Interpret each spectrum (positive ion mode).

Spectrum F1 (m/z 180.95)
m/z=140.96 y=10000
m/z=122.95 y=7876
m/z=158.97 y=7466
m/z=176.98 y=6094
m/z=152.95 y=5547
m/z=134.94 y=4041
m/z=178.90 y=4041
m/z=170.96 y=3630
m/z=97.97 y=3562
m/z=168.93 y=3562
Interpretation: Likely inorganic or metal-containing ion. Retention 246 s.

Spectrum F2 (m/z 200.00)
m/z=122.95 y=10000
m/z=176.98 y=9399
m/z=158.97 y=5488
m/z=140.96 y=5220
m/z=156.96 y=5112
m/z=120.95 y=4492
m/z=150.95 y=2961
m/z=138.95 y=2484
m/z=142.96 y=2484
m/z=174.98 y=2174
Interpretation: Likely inorganic or metal-containing ion. Retention 266 s.

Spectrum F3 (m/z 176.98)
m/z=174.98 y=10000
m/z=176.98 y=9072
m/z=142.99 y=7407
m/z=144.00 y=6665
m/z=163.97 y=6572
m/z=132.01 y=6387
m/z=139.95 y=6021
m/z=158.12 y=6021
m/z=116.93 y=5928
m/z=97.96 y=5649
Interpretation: Likely inorganic or metal-containing ion. Retention 274 s.

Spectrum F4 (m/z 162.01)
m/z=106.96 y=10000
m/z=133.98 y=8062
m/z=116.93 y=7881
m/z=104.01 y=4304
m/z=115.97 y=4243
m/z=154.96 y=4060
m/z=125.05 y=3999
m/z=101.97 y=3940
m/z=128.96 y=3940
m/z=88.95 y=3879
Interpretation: Likely inorganic or metal-containing ion. Retention 241 s.

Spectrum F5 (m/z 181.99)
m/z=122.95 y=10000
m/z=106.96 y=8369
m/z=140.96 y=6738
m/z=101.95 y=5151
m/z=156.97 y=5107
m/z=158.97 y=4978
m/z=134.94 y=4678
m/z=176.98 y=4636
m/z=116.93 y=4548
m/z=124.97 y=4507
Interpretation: Likely inorganic or metal-containing ion. Retention 257 s.

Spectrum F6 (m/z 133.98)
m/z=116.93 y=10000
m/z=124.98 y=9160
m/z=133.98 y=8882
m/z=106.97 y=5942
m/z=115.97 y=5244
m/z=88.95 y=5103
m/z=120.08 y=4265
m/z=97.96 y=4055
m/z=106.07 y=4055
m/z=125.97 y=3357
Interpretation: Likely inorganic or metal-containing ion. Retention 246 s.

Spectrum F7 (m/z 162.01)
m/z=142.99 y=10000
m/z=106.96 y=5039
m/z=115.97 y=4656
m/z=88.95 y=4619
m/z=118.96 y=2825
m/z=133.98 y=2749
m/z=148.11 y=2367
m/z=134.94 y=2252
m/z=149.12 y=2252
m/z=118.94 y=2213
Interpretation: Likely inorganic or metal-containing ion. Retention 272 s.

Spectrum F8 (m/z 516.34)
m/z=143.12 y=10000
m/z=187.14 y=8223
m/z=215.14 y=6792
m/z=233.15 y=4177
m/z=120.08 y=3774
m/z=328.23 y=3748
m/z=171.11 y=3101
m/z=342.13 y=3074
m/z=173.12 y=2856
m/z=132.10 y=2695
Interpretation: Tentative composition C24H46N5O7+. This scan alone may not settle the call. Retention 228 s.

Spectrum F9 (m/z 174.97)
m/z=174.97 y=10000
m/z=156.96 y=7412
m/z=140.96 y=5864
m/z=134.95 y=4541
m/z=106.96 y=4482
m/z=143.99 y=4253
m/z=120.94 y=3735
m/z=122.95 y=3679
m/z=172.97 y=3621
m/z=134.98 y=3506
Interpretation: Likely inorganic or metal-containing ion. Retention 261 s.

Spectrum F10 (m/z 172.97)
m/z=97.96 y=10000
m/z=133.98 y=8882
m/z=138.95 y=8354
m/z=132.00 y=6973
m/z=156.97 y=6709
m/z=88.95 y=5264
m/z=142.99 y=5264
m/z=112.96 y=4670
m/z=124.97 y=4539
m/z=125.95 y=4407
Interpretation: Likely inorganic or metal-containing ion. Retention 269 s.

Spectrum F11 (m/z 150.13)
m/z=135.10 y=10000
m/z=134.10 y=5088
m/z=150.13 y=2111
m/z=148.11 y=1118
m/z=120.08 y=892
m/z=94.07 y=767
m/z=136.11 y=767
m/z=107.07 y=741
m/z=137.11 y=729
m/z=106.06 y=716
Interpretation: Tentative composition C10H16N+. This scan alone may not settle the call. Retention 232 s.

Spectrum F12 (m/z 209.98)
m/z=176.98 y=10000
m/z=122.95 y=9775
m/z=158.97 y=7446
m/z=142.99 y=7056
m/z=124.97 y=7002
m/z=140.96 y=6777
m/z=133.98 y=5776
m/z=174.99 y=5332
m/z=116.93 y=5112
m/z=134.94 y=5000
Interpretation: Likely inorganic or metal-containing ion. Retention 251 s.

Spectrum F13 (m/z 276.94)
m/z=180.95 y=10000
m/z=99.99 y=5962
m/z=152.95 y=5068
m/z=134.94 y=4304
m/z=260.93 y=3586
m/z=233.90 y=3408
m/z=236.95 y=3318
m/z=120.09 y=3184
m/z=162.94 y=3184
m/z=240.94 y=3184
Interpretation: Likely inorganic or metal-containing ion. Retention 275 s.

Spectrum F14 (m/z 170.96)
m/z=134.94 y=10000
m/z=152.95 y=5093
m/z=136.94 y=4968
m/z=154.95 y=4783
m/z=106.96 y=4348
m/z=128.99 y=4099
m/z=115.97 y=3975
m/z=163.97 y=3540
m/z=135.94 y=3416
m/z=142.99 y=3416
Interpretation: Likely inorganic or metal-containing ion. Retention 254 s.

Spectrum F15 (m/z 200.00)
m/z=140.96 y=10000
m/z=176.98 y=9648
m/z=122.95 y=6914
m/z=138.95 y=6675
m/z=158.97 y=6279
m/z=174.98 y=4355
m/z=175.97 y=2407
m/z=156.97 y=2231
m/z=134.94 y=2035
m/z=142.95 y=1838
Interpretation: Likely inorganic or metal-containing ion. Retention 231 s.

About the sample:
Organism: Homo sapiens
Instrument: maXis
Study design: Longitudinal sputum samples from a single cystic fibrosis patient over about four years, covering four pulmonary exacerbation events. The study asks whether lipids and other metabolites track exacerbation, treatment and stable states in this individual.
Extract: ethyl acetate then methanol
Method: maXis qTOF, positive mode
Clinical group: cystic fibrosis
Material: sputum
Project: 4y longitudinal
Tags: cystic fibrosis, sputum
Repository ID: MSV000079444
